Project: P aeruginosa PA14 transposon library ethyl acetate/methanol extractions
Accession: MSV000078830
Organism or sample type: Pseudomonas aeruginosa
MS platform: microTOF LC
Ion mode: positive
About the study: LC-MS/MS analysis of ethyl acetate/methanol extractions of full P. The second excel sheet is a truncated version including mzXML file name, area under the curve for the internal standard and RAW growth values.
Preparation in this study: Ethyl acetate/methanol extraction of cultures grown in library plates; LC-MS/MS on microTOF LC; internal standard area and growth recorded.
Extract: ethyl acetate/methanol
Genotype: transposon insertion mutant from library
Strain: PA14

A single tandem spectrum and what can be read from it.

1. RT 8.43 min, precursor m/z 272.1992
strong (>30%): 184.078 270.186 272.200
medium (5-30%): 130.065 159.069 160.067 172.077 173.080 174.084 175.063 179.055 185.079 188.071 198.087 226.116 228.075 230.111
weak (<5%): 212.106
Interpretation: Tentative composition C18H26NO+. A better scan would help confirm this.
